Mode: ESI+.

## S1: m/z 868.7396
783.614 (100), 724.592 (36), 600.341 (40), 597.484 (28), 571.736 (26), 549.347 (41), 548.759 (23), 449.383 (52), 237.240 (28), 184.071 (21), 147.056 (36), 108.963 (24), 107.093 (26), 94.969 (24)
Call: Tentative composition C55H98NO6+. Much of the strong signal is not assigned to this ion. Elutes at 39.8 min.

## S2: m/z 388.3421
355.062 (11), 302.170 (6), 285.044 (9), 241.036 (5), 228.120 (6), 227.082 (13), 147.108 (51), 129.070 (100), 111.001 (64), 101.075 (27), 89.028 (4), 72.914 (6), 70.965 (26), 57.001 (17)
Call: Tentative composition C22H46NO4+. Much of the strong signal is not assigned to this ion. Elutes at 39.8 min.

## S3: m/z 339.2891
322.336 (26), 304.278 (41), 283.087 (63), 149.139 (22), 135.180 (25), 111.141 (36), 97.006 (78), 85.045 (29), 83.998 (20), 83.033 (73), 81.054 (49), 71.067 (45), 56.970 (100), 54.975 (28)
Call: Not annotated. Elutes at 39.8 min.

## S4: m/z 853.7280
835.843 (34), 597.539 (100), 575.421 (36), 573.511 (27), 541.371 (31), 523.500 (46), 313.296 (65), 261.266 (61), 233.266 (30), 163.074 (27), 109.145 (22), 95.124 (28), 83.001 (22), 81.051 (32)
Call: Tentative composition C55H97O6+. Another ion of the same compound would help confirm this. Much of the strong signal is not assigned to this ion. Elutes at 39.8 min.

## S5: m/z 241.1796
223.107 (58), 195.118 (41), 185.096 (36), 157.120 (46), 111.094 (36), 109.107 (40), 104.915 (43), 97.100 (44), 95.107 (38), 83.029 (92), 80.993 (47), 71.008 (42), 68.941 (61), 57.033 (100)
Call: Tentative composition C14H25O3+. Much of the strong signal is not assigned to this ion. Elutes at 39.8 min.

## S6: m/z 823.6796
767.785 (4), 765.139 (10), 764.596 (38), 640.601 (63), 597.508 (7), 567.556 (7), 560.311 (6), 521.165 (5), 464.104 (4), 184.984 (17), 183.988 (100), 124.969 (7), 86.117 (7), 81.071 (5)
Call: Tentative composition C51H92NaO6+. Another ion of the same compound would help confirm this. Elutes at 39.8 min.

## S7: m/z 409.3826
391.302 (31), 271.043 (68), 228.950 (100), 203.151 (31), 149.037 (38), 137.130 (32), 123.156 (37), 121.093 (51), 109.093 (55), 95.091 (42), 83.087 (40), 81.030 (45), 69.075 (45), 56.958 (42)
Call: Unknown. Elutes at 39.9 min.

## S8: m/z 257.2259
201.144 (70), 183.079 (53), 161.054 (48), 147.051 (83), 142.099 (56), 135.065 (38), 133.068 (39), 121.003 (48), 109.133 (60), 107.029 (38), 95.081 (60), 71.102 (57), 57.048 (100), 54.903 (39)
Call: Unknown. Elutes at 39.9 min.

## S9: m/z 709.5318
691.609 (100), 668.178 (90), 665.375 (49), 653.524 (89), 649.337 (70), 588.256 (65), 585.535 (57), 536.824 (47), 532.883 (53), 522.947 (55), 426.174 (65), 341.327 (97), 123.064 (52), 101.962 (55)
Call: Tentative composition C47H74KO2+. Another ion of the same compound would help confirm this. Elutes at 39.9 min.

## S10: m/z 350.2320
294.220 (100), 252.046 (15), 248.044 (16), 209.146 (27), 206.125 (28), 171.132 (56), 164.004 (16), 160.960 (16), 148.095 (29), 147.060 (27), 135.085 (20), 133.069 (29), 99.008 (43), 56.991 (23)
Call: Tentative composition C20H32NO4+. Much of the strong signal is not assigned to this ion. Elutes at 39.9 min.

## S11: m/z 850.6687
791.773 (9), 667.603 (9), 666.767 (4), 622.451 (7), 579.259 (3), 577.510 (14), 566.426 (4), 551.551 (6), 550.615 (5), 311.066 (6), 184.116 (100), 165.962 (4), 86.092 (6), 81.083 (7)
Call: Tentative composition C50H93NO7P+. Elutes at 39.9 min.

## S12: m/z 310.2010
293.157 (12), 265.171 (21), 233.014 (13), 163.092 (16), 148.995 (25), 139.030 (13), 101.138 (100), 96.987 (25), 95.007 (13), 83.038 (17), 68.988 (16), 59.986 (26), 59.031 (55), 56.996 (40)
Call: Tentative composition C17H28NO4+. A better scan would help confirm this. Much of the strong signal is not assigned to this ion. Elutes at 39.9 min.

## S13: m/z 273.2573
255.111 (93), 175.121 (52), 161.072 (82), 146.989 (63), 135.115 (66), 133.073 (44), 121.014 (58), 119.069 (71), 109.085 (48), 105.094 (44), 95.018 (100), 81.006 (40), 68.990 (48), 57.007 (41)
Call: No confident match or formula. Elutes at 40.0 min.

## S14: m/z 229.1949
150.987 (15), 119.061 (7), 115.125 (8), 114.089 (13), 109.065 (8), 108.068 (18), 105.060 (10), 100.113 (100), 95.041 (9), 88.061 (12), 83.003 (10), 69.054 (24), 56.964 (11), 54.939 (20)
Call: Unknown. Elutes at 40.0 min.

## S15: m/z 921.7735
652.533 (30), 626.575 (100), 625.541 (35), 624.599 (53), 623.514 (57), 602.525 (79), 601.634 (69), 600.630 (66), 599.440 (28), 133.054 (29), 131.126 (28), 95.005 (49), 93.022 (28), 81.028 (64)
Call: The ion is C59H102NO6+. What was isolated is the M+1 isotope of that ion. Elutes at 40.0 min.

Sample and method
Organism or sample type: Homo sapiens
Instrument: Orbitrap Eclipse
Study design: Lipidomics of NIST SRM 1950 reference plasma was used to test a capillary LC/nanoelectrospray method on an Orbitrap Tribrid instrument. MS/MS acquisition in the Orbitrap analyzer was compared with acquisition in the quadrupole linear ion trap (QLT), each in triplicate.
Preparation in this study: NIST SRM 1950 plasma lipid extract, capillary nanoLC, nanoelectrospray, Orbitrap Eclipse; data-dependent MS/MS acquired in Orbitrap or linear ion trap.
Sample metadata: method: MS/MS in quadrupole linear ion trap; material: plasma (NIST SRM 1950 reference material)
Project: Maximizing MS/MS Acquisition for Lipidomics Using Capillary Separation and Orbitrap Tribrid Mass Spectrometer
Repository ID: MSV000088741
